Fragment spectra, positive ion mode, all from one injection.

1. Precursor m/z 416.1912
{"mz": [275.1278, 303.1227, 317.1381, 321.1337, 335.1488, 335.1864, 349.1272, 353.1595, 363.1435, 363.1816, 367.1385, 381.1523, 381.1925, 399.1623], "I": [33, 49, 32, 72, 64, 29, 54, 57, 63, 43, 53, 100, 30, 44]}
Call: Ion C19H30NO9+, likely [M+NH4]+ of C19H26O9; structure open. RT = 6.0 min.
Annotated peaks: 275.1278 C16H19O4+ | 303.1227 C17H19O5+ | 317.1381 C18H21O5+ | 321.1337 C17H21O6+ | 335.1488 C18H23O6+ | 349.1272 C18H21O7+ | 353.1595 C18H25O7+ | 363.1435 C19H23O7+ | 367.1385 C18H23O8+

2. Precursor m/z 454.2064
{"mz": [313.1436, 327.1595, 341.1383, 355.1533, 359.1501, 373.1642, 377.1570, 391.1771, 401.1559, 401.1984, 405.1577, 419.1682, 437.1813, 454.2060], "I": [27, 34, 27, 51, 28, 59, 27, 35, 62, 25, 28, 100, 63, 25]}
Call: Ion C22H32NO9+, likely [M+NH4]+ of C22H28O9; structure open. RT = 6.0 min.
Annotated peaks: 313.1436 C19H21O4+ | 327.1595 C20H23O4+ | 341.1383 C20H21O5+ | 355.1533 C21H23O5+ | 359.1501 C20H23O6+ | 373.1642 C21H25O6+ | 391.1771 C21H27O7+ | 437.1813 C22H29O9+ | 454.2060 precursor

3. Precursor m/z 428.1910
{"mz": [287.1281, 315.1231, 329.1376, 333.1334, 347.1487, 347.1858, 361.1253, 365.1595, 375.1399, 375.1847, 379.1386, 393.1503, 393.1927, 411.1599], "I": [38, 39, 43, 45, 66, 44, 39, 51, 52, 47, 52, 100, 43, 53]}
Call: Ion C20H30NO9+, likely [M+NH4]+ of C20H26O9; structure open. RT = 6.1 min.
Annotated peaks: 287.1281 C17H19O4+ | 315.1231 C18H19O5+ | 329.1376 C19H21O5+ | 333.1334 C18H21O6+ | 347.1487 C19H23O6+ | 365.1595 C19H25O7+ | 379.1386 C19H23O8+

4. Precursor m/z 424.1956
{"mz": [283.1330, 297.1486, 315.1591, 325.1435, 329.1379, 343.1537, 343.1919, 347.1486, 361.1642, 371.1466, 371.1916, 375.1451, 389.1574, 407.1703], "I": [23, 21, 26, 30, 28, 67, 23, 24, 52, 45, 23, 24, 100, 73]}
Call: Ion C21H30NO8+, likely [M+NH4]+ of C21H26O8; structure open. RT = 6.2 min.
Annotated peaks: 283.1330 C18H19O3+ | 297.1486 C19H21O3+ | 315.1591 C19H23O4+ | 325.1435 C20H21O4+ | 329.1379 C19H21O5+ | 343.1537 C20H23O5+ | 347.1486 C19H23O6+ | 361.1642 C20H25O6+ | 375.1451 C20H23O7+ | 407.1703 C21H27O8+

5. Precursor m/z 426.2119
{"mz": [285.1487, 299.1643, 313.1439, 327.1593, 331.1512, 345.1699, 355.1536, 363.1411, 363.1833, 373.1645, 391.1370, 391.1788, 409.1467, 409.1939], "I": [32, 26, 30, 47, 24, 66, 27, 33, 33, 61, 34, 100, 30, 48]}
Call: Ion C21H32NO8+, likely [M+NH4]+ of C21H28O8; structure open. RT = 6.2 min.
Annotated peaks: 285.1487 C18H21O3+ | 299.1643 C19H23O3+ | 313.1439 C19H21O4+ | 327.1593 C20H23O4+ | 345.1699 C20H25O5+ | 355.1536 C21H23O5+ | 373.1645 C21H25O6+

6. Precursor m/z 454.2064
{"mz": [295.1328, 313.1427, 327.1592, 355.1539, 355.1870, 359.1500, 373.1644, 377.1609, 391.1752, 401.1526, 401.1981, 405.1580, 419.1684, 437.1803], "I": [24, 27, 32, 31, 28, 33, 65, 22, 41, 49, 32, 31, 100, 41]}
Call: Ion C22H32NO9+, likely [M+NH4]+ of C22H28O9; structure open. Likely class: Prenol lipids. RT = 6.3 min.
Annotated peaks: 295.1328 C19H19O3+ | 313.1427 C19H21O4+ | 327.1592 C20H23O4+ | 355.1539 C21H23O5+ | 359.1500 C20H23O6+ | 373.1644 C21H25O6+ | 377.1609 C20H25O7+ | 391.1752 C21H27O7+ | 437.1803 C22H29O9+

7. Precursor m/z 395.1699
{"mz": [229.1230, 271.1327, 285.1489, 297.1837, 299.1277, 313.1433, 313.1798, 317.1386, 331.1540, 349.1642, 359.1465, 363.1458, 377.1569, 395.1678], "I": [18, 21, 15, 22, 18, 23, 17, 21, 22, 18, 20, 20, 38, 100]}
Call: Precursor loses CH2O2 to 349.1642, CH2O2 + H2O to 331.1540. RT = 6.3 min

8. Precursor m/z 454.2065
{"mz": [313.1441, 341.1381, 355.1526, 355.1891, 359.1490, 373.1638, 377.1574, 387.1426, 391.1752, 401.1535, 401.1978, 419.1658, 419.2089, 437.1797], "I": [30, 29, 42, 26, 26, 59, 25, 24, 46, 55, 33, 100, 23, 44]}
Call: Ion C22H32NO9+, likely [M+NH4]+ of C22H28O9; structure open. A better scan would help confirm this. RT = 6.4 min.
Annotated peaks: 313.1441 C19H21O4+ | 341.1381 C20H21O5+ | 359.1490 C20H23O6+ | 373.1638 C21H25O6+ | 391.1752 C21H27O7+ | 437.1797 C22H29O9+

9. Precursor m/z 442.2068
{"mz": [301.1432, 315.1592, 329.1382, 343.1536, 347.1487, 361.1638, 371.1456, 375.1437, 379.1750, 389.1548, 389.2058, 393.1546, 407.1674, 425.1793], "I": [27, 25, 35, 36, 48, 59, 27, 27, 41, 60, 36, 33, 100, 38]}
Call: Ion formula C21H32NO9+; adduct and structure open. RT = 6.4 min.
Annotated peaks: 301.1432 C18H21O4+ | 315.1592 C19H23O4+ | 329.1382 C19H21O5+ | 343.1536 C20H23O5+ | 347.1487 C19H23O6+ | 361.1638 C20H25O6+ | 375.1437 C20H23O7+ | 379.1750 C20H27O7+ | 389.2058 C18H31NO8+• | 393.1546 C20H25O8+ | 425.1793 C21H29O9+

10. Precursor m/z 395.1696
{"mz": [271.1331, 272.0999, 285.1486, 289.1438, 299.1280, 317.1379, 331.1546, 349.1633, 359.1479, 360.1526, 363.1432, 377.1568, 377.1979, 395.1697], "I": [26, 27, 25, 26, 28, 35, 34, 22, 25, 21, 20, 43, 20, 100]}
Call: Ion C20H27O8+, likely [M+H]+ of C20H26O8; structure open. RT = 6.4 min.
Annotated peaks: 271.1331 C17H19O3+ | 285.1486 C18H21O3+ | 289.1438 C17H21O4+ | 299.1280 C18H19O4+ | 317.1379 C18H21O5+ | 331.1546 C19H23O5+ | 359.1479 C20H23O6+ | 363.1432 C19H23O7+ | 395.1697 precursor

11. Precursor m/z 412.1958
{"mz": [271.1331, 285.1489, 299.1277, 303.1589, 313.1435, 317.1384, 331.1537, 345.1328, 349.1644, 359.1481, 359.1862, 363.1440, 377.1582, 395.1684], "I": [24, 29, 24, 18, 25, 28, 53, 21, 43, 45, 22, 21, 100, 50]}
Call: Ion C20H30NO8+, likely [M+NH4]+ of C20H26O8; structure open. RT = 6.5 min.
Annotated peaks: 271.1331 C17H19O3+ | 285.1489 C18H21O3+ | 299.1277 C18H19O4+ | 303.1589 C18H23O4+ | 313.1435 C19H21O4+ | 317.1384 C18H21O5+ | 331.1537 C19H23O5+ | 345.1328 C19H21O6+ | 349.1644 C19H25O6+ | 359.1481 C20H23O6+ | 363.1440 C19H23O7+

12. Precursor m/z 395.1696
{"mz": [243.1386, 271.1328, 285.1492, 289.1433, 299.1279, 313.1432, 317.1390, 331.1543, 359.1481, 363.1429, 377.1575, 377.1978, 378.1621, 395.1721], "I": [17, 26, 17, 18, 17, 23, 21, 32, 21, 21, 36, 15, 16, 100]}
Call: Ion C20H27O8+, likely [M+H]+ of C20H26O8; structure open. RT = 6.5 min.
Annotated peaks: 243.1386 C16H19O2+ | 271.1328 C17H19O3+ | 285.1492 C18H21O3+ | 289.1433 C17H21O4+ | 299.1279 C18H19O4+ | 313.1432 C19H21O4+ | 317.1390 C18H21O5+ | 331.1543 C19H23O5+ | 359.1481 C20H23O6+ | 363.1429 C19H23O7+ | 395.1721 precursor

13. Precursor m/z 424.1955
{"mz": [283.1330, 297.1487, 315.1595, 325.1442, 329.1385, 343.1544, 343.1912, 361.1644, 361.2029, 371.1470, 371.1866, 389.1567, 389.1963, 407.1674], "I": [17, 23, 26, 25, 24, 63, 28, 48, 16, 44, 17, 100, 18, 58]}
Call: Ion C21H30NO8+, likely [M+NH4]+ of C21H26O8; structure open. RT = 6.5 min.
Annotated peaks: 283.1330 C18H19O3+ | 297.1487 C19H21O3+ | 315.1595 C19H23O4+ | 325.1442 C20H21O4+ | 329.1385 C19H21O5+ | 343.1544 C20H23O5+ | 361.1644 C20H25O6+

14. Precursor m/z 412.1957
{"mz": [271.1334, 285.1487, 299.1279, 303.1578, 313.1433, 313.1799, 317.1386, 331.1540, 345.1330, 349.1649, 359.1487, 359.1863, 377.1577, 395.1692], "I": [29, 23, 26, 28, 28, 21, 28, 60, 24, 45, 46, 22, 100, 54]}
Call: Ion C20H30NO8+, likely [M+NH4]+ of C20H26O8; structure open. RT = 6.6 min.
Annotated peaks: 271.1334 C17H19O3+ | 285.1487 C18H21O3+ | 299.1279 C18H19O4+ | 313.1433 C19H21O4+ | 317.1386 C18H21O5+ | 331.1540 C19H23O5+ | 345.1330 C19H21O6+ | 349.1649 C19H25O6+ | 359.1487 C20H23O6+ | 395.1692 C20H27O8+

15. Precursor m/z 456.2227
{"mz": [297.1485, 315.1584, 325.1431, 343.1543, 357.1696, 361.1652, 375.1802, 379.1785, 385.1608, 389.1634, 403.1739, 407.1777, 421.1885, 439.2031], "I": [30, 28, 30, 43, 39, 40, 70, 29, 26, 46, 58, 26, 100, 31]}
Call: Ion C22H34NO9+, likely [M+NH4]+ of C22H30O9; structure open. RT = 6.6 min.
Annotated peaks: 297.1485 C19H21O3+ | 315.1584 C19H23O4+ | 325.1431 C20H21O4+ | 343.1543 C20H23O5+ | 357.1696 C21H25O5+ | 361.1652 C20H25O6+ | 375.1802 C21H27O6+ | 403.1739 C22H27O7+

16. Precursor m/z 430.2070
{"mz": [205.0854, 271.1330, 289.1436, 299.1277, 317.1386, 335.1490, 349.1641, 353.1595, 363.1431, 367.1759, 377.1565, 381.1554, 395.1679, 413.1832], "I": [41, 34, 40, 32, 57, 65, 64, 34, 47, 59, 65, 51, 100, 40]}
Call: Ion C20H32NO9+, likely [M+NH4]+ of C20H28O9; structure open. RT = 6.6 min.
Annotated peaks: 205.0854 C12H13O3+ | 271.1330 C17H19O3+ | 289.1436 C17H21O4+ | 299.1277 C18H19O4+ | 317.1386 C18H21O5+ | 335.1490 C18H23O6+ | 349.1641 C19H25O6+ | 353.1595 C18H25O7+ | 363.1431 C19H23O7+ | 367.1759 C19H27O7+ | 381.1554 C19H25O8+

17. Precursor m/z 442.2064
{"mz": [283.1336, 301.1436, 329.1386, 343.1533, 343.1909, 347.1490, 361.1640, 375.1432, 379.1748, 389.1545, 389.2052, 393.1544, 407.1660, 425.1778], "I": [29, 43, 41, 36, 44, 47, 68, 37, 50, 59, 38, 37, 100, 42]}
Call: Ion formula C21H32NO9+; adduct and structure open. RT = 6.6 min.
Annotated peaks: 283.1336 C18H19O3+ | 301.1436 C18H21O4+ | 329.1386 C19H21O5+ | 343.1533 C20H23O5+ | 347.1490 C19H23O6+ | 361.1640 C20H25O6+ | 375.1432 C20H23O7+ | 379.1748 C20H27O7+ | 389.2052 C18H31NO8+• | 393.1544 C20H25O8+

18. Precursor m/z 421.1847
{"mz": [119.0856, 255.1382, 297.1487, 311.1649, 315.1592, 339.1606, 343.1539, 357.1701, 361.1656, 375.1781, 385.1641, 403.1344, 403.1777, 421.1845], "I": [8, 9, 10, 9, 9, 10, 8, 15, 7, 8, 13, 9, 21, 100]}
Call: Ion C22H29O8+, likely [M+H]+ of C22H28O8; structure open. RT = 6.6 min.
Annotated peaks: 119.0856 C9H11+ | 255.1382 C17H19O2+ | 297.1487 C19H21O3+ | 311.1649 C20H23O3+ | 315.1592 C19H23O4+ | 339.1606 C21H23O4+ | 343.1539 C20H23O5+ | 357.1701 C21H25O5+ | 361.1656 C20H25O6+ | 385.1641 C22H25O6+ | 421.1845 precursor

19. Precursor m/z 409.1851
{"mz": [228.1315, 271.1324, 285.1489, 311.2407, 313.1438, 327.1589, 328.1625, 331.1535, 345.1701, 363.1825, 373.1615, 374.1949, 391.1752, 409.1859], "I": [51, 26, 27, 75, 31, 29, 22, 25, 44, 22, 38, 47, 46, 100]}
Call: Best ion formula, uncertain: C21H29O8+. Likely class: Prenol lipids. RT = 6.7 min.
Annotated peaks: 271.1324 C17H19O3+ | 285.1489 C18H21O3+ | 313.1438 C19H21O4+ | 327.1589 C20H23O4+ | 331.1535 C19H23O5+ | 345.1701 C20H25O5+ | 391.1752 C21H27O7+ | 409.1859 precursor

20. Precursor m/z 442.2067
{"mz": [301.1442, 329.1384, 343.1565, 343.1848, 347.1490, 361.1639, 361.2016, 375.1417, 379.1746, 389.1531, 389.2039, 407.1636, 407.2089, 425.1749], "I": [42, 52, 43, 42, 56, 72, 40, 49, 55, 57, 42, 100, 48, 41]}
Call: Ion formula C21H32NO9+; adduct and structure open. RT = 6.7 min.
Annotated peaks: 301.1442 C18H21O4+ | 329.1384 C19H21O5+ | 347.1490 C19H23O6+ | 361.1639 C20H25O6+ | 379.1746 C20H27O7+ | 389.2039 C18H31NO8+•

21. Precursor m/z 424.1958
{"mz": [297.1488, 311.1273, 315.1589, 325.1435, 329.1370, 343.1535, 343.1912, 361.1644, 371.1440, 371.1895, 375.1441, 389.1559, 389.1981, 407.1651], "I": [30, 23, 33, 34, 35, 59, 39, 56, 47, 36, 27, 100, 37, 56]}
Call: Ion C21H30NO8+, likely [M+NH4]+ of C21H26O8; structure open. RT = 6.7 min.
Annotated peaks: 297.1488 C19H21O3+ | 311.1273 C19H19O4+ | 315.1589 C19H23O4+ | 325.1435 C20H21O4+ | 343.1535 C20H23O5+ | 361.1644 C20H25O6+ | 375.1441 C20H23O7+

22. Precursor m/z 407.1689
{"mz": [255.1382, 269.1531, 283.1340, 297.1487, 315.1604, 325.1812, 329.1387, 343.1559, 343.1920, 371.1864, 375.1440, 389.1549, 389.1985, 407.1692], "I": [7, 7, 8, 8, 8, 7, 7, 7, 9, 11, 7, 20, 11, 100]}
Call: Ion C21H27O8+, likely [M+H]+ of C21H26O8; structure open. RT = 6.7 min.
Annotated peaks: 255.1382 C17H19O2+ | 269.1531 C18H21O2+ | 283.1340 C18H19O3+ | 297.1487 C19H21O3+ | 315.1604 C19H23O4+ | 329.1387 C19H21O5+ | 375.1440 C20H23O7+ | 407.1692 precursor

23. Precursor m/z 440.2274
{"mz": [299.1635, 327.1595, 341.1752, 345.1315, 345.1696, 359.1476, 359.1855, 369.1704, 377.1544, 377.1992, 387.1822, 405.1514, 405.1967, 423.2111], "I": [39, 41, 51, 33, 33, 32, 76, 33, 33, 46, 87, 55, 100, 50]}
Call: Ion C22H34NO8+, likely [M+NH4]+ of C22H30O8; structure open. RT = 6.7 min.
Annotated peaks: 299.1635 C19H23O3+ | 327.1595 C20H23O4+ | 341.1752 C21H25O4+ | 345.1696 C20H25O5+ | 359.1855 C21H27O5+ | 369.1704 C22H25O5+ | 387.1822 C22H27O6+

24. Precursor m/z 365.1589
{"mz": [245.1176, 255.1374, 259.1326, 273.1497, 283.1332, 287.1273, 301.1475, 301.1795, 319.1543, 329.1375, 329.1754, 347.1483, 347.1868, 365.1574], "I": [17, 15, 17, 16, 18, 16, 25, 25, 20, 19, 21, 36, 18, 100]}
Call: Precursor loses H2O to 347.1483, 2 H2O to 329.1375, CH2O2 to 319.1543. RT = 6.8 min

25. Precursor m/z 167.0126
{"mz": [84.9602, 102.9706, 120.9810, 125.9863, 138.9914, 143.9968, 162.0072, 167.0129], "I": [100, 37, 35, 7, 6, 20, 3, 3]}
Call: Reads as inorganic or metal-containing ion. RT = 6.8 min

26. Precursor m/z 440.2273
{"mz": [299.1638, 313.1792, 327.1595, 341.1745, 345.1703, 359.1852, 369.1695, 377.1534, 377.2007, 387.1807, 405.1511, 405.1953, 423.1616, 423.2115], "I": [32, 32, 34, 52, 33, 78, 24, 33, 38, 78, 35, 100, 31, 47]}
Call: Ion C22H34NO8+, likely [M+NH4]+ of C22H30O8; structure open. RT = 6.9 min.
Annotated peaks: 299.1638 C19H23O3+ | 313.1792 C20H25O3+ | 327.1595 C20H23O4+ | 341.1745 C21H25O4+ | 345.1703 C20H25O5+ | 359.1852 C21H27O5+ | 369.1695 C22H25O5+ | 387.1807 C22H27O6+

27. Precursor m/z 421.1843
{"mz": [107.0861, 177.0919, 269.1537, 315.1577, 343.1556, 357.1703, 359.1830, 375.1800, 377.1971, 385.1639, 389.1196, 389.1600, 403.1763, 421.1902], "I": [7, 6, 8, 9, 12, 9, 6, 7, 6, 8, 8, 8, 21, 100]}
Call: Precursor loses CH4O to 389.1600, 2 H2O to 385.1639, CH2O2 to 375.1800. Low-mass fragments fit 107.0861 C8H11+. RT = 6.9 min

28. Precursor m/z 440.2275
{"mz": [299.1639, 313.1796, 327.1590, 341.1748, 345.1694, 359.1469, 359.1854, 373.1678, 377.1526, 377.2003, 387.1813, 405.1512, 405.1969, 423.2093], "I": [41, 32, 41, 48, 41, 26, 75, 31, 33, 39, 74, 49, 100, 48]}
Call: Ion C22H34NO8+, likely [M+NH4]+ of C22H30O8; structure open. RT = 7.0 min.
Annotated peaks: 299.1639 C19H23O3+ | 313.1796 C20H25O3+ | 327.1590 C20H23O4+ | 341.1748 C21H25O4+ | 345.1694 C20H25O5+ | 359.1854 C21H27O5+ | 387.1813 C22H27O6+

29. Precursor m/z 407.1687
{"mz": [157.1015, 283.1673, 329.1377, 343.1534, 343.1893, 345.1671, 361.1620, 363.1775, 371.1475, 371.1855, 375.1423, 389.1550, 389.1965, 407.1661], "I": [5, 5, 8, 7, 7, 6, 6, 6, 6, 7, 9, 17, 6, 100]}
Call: Precursor loses CH4O to 375.1423, 2 H2O to 371.1475, CH2O2 + H2O to 343.1534. Low-mass fragments fit 157.1015 C12H13+. RT = 7.0 min

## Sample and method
Source given for the study: environmental samples
Mass spectrometer: Q Exactive
Method: acidic mobile phase
Setting: surface seawater, pier
Material: seawater dissolved organic matter
Project: 2D-DOM I
